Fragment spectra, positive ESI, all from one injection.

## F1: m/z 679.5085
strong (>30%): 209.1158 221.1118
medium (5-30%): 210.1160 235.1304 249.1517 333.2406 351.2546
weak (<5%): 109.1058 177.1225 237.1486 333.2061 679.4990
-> Candidate ion formulas, none certain: C35H71N2O10+ 0.11. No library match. Elutes at 556 s.

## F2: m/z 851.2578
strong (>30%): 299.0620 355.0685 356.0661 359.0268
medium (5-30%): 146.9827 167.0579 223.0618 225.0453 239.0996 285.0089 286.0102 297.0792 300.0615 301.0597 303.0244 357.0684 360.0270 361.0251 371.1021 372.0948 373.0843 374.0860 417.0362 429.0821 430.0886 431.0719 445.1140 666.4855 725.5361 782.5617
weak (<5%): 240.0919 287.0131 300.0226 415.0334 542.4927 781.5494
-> Likely siloxane background ion. Elutes at 561 s.

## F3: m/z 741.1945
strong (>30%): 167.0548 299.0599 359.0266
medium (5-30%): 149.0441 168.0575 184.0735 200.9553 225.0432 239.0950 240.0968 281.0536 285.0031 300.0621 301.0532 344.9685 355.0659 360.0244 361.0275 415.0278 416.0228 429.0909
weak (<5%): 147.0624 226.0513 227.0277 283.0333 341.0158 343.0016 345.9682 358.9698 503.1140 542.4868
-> Likely siloxane background ion. Elutes at 538 s.

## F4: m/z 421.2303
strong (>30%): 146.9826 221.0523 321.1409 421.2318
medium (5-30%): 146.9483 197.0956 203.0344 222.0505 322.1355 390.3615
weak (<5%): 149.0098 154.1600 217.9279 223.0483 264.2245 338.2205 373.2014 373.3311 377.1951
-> Tentatively Tri(butoxyethyl)phosphate, CCCCOCCOP(=O)(OCCOCCCC)OCCOCCCC (C18H39O7P, [M+Na]+). Elutes at 541 s.
Candidates for C18H39O7P [M+Na]+, with the chance of each: 69% Tri(butoxyethyl)phosphate, CCCCOCCOP(=O)(OCCOCCCC)OCCOCCCC; 31% something else
Peaks: 421.2318 C18H39NaO7P+ precursor; 321.1409 C12H27NaO6P+; 146.9826 C2H5NaO4P+

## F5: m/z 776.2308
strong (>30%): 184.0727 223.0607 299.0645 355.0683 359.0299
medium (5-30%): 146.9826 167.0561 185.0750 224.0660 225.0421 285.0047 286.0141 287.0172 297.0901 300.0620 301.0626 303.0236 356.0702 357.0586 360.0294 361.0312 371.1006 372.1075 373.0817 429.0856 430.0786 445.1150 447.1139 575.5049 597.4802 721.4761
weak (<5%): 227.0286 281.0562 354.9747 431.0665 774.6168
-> Likely siloxane background ion. A better scan would help confirm this. Elutes at 539 s.

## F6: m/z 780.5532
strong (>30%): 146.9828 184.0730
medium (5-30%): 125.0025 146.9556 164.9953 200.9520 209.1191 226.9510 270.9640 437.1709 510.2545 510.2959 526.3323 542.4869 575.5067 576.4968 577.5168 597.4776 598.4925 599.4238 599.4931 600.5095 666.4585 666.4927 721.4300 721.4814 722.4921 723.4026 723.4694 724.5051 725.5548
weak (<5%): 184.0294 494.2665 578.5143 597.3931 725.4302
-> Ion C44H79NO8P+, likely [M+H]+ of C44H78NO8P; structure open. Likely class: Glycerophospholipids. Elutes at 560 s.
Peaks: 721.4814 C41H70O8P+ (loss of C3H9N); 666.4585 C41H65NO4P+; 598.4925 C35H69NO4P+; 597.3931 C33H58O7P+; 578.5143 C36H68NO4+; 577.5168 C37H69O4+; 576.4968 C36H66NO4+; 526.3323 C28H49NO6P+; 510.2959 C27H45NO6P+; 494.2665 C26H41NO6P+; 184.0730 C5H15NO4P+; 164.9953 C4H6O5P+; 146.9828 C4H4O4P+

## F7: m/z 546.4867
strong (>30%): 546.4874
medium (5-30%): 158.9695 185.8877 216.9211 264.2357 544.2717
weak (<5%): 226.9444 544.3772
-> Tentative composition C33H65NNaO3+. A better scan would help confirm this. Elutes at 551 s.

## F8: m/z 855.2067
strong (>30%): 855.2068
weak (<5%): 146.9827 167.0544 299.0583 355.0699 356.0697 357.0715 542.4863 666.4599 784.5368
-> Likely siloxane background ion. Elutes at 559 s.

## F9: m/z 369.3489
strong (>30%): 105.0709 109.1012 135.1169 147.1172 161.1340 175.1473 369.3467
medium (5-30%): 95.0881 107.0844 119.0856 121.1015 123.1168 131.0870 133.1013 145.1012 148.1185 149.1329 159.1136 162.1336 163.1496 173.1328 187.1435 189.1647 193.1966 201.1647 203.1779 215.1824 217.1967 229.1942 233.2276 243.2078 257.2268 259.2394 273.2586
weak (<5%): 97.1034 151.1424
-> Tentatively 5beta-cholestane-3alpha,7alpha-diol, CC(C)CCCC(C)C1CCC2C3C(O)CC4CC(O)CCC4(C)C3CCC12C or a related isomer (C27H48O2, [M+H-2H2O]+). Likely class: Steroids and steroid derivatives. Elutes at 554 s.
Candidates for C27H48O2 [M+H-2H2O]+, with the chance of each: 13% 5-beta-cholestan-3-beta,6-beta-diol, CC(C)CCCC(C)C1CCC2C3CC(O)C4CC(O)CCC4(C)C3CCC12C; 6% CC(C)CCCC(C)C1CCC2C3CCC4CC(O)CC(O)C4(C)C3CCC12C; 5% 5beta-cholestane-3alpha,7alpha-diol, CC(C)CCCC(C)C1CCC2C3C(O)CC4CC(O)CCC4(C)C3CCC12C; 5% 5alpha-Hydroxycholesterol, CC(C)CCCC(C)C1CCC2C3CCC4(O)CC(O)CCC4(C)C3CCC12C; 71% something else
Peaks: 273.2586 C20H33+ (loss of C7H12); 257.2268 C19H29+; 233.2276 C17H29+; 229.1942 C17H25+; 203.1779 C15H23+; 201.1647 C15H21+; 189.1647 C14H21+; 175.1473 C13H19+; 173.1328 C13H17+; 149.1329 C11H17+; 147.1172 C11H15+; 145.1012 C11H13+; 135.1169 C10H15+; 133.1013 C10H13+; 123.1168 C9H15+; 121.1015 C9H13+; 119.0856 C9H11+; 109.1012 C8H13+; 107.0844 C8H11+; 105.0709 C8H9+

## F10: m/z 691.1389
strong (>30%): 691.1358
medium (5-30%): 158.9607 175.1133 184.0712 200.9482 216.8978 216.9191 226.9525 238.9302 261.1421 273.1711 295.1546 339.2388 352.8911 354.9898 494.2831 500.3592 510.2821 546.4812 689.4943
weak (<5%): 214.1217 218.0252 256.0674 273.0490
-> Likely inorganic or metal-containing ion. A better scan would help confirm this. Elutes at 550 s.

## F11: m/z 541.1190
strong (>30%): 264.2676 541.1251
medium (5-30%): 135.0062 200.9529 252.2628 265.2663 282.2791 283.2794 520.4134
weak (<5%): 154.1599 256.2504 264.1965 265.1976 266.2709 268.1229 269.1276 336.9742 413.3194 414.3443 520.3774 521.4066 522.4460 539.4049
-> Likely siloxane background ion. A better scan would help confirm this. Elutes at 562 s.

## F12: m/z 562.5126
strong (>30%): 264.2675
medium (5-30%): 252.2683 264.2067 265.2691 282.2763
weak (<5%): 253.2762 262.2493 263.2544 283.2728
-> Tentatively the lipid Cer 36:3;O2 (C36H67NO3, [M+H]+). Elutes at 546 s.
Peaks: 264.2675 C18H34N+; 252.2683 C17H34N+

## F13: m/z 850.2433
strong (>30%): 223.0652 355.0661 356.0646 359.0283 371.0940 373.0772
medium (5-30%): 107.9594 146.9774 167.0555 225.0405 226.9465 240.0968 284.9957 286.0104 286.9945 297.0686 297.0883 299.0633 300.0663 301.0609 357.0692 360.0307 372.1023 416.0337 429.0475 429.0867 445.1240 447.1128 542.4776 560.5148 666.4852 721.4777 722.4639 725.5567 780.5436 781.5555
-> Likely siloxane background ion. A better scan would help confirm this. Elutes at 563 s.

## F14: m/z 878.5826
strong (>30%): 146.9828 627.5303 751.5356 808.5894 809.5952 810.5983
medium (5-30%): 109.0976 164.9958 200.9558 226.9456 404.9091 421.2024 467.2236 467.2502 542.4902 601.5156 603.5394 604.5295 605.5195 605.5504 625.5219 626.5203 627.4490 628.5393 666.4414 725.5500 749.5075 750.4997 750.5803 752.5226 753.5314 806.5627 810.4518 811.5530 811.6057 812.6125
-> Tentative composition C47H86NNaO10P+. This ion alone may not settle the call. Elutes at 548 s.
Peaks: 811.5530 C45H80O10P+ (loss of C2H6NNa); 750.4997 C40H74NNaO8P+; 666.4414 C35H66NNaO7P+; 626.5203 C35H74NNaO4P+; 200.9558 C4H3NaO6P+

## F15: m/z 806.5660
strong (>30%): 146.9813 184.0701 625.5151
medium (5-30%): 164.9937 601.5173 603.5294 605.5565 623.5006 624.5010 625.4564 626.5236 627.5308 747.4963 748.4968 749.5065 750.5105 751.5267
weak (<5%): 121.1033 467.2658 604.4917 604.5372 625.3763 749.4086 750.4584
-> Tentative composition C46H81NO8P+. Likely class: Glycerophospholipids. Elutes at 544 s.
Peaks: 751.5267 C43H76O8P+ (loss of C3H5N); 749.5065 C43H74O8P+ (loss of C3H7N); 747.4963 C43H72O8P+ (loss of C3H9N); 601.5173 C39H69O4+; 164.9937 C4H6O5P+

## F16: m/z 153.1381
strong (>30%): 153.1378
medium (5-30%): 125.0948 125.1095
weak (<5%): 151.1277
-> Composition C9H17N2+; not identified further. Elutes at 559 s.

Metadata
Source given for the study: animalia
Mass spectrometer: maXis
Preparation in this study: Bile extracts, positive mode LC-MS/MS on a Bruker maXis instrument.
Method: positive mode LC-MS/MS, maXis
Material: bile
Study: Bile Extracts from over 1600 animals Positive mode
